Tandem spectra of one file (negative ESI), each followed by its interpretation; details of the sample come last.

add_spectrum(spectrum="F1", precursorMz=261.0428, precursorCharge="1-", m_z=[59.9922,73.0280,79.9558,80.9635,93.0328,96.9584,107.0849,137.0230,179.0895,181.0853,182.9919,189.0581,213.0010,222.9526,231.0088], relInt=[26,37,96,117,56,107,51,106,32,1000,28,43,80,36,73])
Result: Ion formula probably C10H13O6S-. RT = 248 s Collision energy 35.

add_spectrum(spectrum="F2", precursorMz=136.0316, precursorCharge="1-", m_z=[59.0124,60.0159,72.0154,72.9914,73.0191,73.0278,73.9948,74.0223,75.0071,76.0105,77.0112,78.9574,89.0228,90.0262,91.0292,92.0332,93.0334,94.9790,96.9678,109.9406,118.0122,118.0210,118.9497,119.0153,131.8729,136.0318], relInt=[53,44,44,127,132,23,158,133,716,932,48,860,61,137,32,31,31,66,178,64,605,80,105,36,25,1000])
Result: Mass differences fit CH2O2 to 90.0262, C2H4O2 to 76.0105. No confident formula. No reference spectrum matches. RT = 564 s Collision energy 35.

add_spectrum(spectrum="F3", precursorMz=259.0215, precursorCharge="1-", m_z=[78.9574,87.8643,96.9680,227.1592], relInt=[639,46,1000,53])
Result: C6H12O9P-; most likely C6H13O9P as [M-H]-. No structure assigned. Much of the strong signal is not assigned to this ion. RT = 580 s Collision energy 35.

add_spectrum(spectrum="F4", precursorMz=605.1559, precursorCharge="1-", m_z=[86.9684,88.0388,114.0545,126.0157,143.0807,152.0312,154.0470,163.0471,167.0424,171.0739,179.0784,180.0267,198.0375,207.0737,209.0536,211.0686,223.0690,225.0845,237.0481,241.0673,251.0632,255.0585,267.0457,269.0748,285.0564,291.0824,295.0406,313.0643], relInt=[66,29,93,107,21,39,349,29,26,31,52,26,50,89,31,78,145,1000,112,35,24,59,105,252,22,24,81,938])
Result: Ion formula probably C20H30N4NaO16-. This ion alone may not settle the call. RT = 598 s Collision energy 35.

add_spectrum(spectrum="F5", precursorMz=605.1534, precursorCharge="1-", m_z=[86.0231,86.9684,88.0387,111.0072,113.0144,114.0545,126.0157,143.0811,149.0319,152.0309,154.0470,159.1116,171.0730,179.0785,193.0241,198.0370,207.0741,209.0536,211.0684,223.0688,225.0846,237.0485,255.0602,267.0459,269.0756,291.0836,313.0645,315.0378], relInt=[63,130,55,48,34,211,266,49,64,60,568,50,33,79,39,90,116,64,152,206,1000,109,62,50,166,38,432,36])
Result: Ion formula probably C20H30N4NaO16-. This ion alone may not settle the call. RT = 643 s Collision energy 40.

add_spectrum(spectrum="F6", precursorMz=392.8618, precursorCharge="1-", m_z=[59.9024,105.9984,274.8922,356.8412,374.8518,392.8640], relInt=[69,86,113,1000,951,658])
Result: Mass differences fit H2O to 374.8518, 2 H2O to 356.8412. No confident formula. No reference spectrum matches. RT = 901 s Collision energy 35.

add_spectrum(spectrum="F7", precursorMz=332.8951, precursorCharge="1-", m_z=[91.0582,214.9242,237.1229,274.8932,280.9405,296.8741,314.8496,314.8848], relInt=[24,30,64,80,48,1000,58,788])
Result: Reads as inorganic or metal-containing ion. RT = 926 s Collision energy 35.

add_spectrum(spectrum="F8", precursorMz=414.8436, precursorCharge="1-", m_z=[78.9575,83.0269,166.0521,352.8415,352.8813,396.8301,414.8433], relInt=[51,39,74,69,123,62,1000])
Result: Reads as inorganic or metal-containing ion. RT = 926 s Collision energy 35.

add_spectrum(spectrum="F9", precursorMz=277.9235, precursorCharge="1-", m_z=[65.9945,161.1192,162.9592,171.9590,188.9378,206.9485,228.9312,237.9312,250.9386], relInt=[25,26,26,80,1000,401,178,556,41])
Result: Reads as inorganic or metal-containing ion. RT = 981 s Collision energy 35.

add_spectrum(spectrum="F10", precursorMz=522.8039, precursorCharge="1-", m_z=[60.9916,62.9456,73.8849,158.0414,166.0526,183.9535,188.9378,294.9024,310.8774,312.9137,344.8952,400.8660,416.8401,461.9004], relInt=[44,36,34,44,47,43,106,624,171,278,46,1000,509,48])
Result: Reads as inorganic or metal-containing ion. RT = 1114 s Collision energy 35.

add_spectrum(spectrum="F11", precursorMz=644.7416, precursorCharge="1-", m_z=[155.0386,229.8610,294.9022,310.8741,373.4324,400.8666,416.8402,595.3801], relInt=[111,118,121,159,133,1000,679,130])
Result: Reads as inorganic or metal-containing ion. RT = 1124 s Collision energy 35.

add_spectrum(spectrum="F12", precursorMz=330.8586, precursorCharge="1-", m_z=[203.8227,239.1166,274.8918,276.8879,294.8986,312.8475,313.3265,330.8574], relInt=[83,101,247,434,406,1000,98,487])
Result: Reads as inorganic or metal-containing ion. RT = 1214 s Collision energy 35.

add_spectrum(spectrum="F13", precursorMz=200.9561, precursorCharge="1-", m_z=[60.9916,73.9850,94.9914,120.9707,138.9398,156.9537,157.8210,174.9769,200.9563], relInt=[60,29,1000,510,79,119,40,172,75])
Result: Reads as inorganic or metal-containing ion. RT = 1288 s Collision energy 35.

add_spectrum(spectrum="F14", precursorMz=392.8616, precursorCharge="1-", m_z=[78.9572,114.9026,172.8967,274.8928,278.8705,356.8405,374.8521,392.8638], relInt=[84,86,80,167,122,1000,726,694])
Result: Mass differences fit H2O to 374.8521, 2 H2O to 356.8405. No confident formula. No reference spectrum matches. RT = 1313 s Collision energy 35.

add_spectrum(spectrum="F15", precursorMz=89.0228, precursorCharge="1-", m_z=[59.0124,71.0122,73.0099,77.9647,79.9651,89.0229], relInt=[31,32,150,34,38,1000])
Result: Mass differences fit H2O to 71.0122, CH2O to 59.0124. No confident formula. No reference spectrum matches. RT = 1519 s Collision energy 35.

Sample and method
Organism or sample type: Mus musculus
MS platform: Thermo Q Exactive Orbitrap
Preparation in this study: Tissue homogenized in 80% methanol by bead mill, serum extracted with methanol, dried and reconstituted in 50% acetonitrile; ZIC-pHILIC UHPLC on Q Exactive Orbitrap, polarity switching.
This injection: genotype: wild type dam; time: embryonic day 18; material: maternal serum; health: normal pregnancy (euglycemic); treatment: 13C-glucose infusion of dam for 3 hours
Title: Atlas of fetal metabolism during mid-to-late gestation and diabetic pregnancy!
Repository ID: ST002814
